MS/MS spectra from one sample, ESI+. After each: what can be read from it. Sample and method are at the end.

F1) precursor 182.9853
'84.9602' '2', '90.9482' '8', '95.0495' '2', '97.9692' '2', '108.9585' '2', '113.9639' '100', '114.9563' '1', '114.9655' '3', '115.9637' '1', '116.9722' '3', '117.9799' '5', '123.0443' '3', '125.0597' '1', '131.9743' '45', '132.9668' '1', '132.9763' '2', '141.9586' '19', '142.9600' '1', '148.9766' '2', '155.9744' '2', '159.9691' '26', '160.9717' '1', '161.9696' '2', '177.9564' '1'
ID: Reads as inorganic or metal-containing ion. Estimated probability 0.80. RT = 8.2 min

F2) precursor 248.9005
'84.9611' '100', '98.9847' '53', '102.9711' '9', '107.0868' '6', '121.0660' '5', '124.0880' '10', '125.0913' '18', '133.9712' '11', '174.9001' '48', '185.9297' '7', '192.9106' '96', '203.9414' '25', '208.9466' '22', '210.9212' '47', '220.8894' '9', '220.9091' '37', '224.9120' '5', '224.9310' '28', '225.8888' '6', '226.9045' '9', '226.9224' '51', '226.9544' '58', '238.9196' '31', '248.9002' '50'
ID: Reads as inorganic or metal-containing ion. Estimated probability 0.80. RT = 8.2 min

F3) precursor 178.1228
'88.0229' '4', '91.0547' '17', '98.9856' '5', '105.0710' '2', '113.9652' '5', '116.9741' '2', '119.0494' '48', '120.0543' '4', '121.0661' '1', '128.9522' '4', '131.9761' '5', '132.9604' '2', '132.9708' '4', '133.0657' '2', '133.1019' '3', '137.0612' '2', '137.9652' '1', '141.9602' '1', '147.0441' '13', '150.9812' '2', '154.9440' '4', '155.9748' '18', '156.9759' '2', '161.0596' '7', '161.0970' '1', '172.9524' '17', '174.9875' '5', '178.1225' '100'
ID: Tentative composition C11H16NO+. Estimated probability 0.87. RT = 8.2 min.
Assigned peaks: 178.1225: C11H16NO+ precursor | 133.1019: C10H13+ | 133.0657: C9H9O+ | 119.0494: C8H7O+ | 91.0547: C7H7+

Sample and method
Organism listed for the study: Bike
Instrument: Q Exactive
Preparation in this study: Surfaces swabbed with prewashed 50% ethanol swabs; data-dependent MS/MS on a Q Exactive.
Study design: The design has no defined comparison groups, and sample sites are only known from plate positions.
Extract: 50% ethanol swab
Material: swab of bike, helmet or lock surface
Setting: bike and helmet surfaces
Project: Wide MS Course Human Habitat Group 1
